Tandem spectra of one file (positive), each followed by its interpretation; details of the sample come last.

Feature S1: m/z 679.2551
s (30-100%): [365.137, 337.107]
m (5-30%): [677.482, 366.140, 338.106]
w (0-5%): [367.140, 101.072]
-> Formula candidates: C40H39O10+ (score 0.18, explains 88%). tR 8.2 min.

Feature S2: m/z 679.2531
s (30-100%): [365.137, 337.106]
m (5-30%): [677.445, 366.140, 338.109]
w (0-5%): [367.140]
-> Formula candidates: C40H39O10+ (score 0.13, explains 86%). tR 8.7 min.

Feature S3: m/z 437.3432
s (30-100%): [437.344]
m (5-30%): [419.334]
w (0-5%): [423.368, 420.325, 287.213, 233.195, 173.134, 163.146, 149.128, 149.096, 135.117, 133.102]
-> Assigned ions: 419.334 C30H43O+, 173.134 C13H17+, 149.096 C10H13O+, 135.117 C10H15+, 133.102 C10H13+. Ion formula probably C30H45O2+. (p = 0.69). tR 8.9 min.
Chance of each structure for C30H44O2 [M+H]+: CC(CCC(=O)c1ccccc1)C1CCC2C3CCC4CC(O)CCC4(C)C3CCC12C, p=20% | not listed, p=80%

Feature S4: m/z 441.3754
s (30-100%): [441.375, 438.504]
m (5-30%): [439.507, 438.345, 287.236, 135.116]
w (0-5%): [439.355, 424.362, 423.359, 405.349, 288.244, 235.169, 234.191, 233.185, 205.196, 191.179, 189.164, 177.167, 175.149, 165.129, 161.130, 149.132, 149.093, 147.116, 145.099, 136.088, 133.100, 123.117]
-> Peaks explained: 287.236 C20H31O+, 235.169 C15H23O2+, 189.164 C14H21+, 147.116 C11H15+, 135.116 C10H15+, 133.100 C10H13+. Composition C30H49O2+; not identified further. tR 8.9 min.

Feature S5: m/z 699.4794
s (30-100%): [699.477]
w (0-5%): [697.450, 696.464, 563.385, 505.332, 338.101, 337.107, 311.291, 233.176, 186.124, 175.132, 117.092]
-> Ion formula probably C38H69NO8P+. What was isolated is the M+1 isotope of that ion. (p = 0.55). tR 8.9 min.

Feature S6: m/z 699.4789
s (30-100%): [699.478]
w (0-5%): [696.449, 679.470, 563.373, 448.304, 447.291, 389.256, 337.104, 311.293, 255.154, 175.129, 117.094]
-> Ion formula probably C38H69NO8P+. What was isolated is the M+1 isotope of that ion. tR 9.0 min.

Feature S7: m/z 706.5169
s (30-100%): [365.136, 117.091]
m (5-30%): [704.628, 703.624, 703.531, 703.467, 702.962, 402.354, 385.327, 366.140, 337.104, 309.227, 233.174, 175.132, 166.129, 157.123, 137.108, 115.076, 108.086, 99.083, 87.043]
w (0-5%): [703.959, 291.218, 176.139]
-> Ion formula probably C41H73NO6P+. This ion alone may not settle the call. tR 9.2 min.

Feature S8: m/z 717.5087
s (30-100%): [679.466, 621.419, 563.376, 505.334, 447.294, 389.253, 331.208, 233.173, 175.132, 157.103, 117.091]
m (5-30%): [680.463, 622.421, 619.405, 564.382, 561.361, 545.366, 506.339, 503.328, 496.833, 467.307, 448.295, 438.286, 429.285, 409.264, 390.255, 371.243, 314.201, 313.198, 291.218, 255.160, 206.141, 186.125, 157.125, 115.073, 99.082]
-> Formula candidates: C39H74O9P+ (score 0.32, explains 93%). tR 9.2 min.

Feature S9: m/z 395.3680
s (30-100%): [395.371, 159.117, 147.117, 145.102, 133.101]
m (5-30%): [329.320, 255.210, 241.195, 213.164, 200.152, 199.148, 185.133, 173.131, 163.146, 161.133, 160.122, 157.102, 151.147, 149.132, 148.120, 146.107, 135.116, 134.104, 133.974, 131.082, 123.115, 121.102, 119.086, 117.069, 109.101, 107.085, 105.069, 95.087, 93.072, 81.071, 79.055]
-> Fragments: 159.117 C12H15+, 147.117 C11H15+, 145.102 C11H13+. Ion formula probably C29H47+. (p = 0.88). tR 9.2 min.
Chance of each structure: Ikshusterol, CCC(CCC(C)C1CCC2C3C(O)C=C4CC(O)CCC4(C)C3CCC12C)C(C)C as [M+H-2H2O]+, p=19% | Stigmast-4-ene-3,6-diol, CCC(CCC(C)C1CCC2C3CC(O)C4=CC(O)CCC4(C)C3CCC12C)C(C)C as [M+H-2H2O]+, p=4% | CCC(CCC(C)C1CCC2C3C=CC4=CC=CCC4(C)C3CCC12C)C(C)C as [M+H]+, p=4% | not listed, p=73%

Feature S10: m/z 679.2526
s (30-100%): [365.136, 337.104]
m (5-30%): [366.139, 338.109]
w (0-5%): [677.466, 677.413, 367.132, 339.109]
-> Formula candidates: C40H39O10+ (score 0.17, explains 84%). tR 9.3 min.

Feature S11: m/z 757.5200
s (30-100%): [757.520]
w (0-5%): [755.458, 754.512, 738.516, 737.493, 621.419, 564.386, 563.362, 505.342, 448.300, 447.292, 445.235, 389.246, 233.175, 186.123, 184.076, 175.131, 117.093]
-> Ion formula probably C42H75N2NaO6P+. This ion alone may not settle the call. tR 9.4 min.

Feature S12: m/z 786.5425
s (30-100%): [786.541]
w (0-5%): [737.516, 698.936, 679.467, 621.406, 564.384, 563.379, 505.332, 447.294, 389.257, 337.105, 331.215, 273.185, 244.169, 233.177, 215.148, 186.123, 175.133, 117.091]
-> Probably PC O-36:6, C44H78NO7P, as [M+Na]+. This ion alone may not settle the call. (p = 0.73). tR 9.5 min.

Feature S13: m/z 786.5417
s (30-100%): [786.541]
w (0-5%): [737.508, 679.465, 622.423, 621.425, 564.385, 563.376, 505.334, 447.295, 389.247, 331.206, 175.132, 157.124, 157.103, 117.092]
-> Ion formula probably C44H78NNaO7P+. This ion alone may not settle the call. (p = 0.78). tR 9.6 min.

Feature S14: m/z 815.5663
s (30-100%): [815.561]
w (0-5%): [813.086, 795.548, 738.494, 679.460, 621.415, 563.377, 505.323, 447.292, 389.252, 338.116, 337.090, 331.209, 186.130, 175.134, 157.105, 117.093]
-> Ion formula probably C46H81NaO8P+. This ion alone may not settle the call. tR 9.7 min.

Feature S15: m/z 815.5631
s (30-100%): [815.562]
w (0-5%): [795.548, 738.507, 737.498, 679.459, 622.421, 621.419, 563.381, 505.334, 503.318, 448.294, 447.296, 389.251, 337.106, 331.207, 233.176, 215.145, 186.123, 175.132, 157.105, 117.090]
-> Ion formula probably C46H81NaO8P+. This ion alone may not settle the call. (p = 0.63). tR 9.8 min.

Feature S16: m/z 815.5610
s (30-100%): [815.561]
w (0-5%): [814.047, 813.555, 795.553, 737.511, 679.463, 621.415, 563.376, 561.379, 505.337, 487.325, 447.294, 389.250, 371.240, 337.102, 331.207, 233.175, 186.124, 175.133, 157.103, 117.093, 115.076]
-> Ion formula probably C46H81NaO8P+. This ion alone may not settle the call. (p = 0.83). tR 9.8 min.

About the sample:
Organism or sample type: Homo sapiens
Acquired on: maXis
Preparation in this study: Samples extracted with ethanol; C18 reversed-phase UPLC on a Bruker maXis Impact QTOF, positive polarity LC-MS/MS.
Material: skin swab
Method: C18 RP-UPLC maXis Impact positive mode
Clinical group: healthy late preterm infant
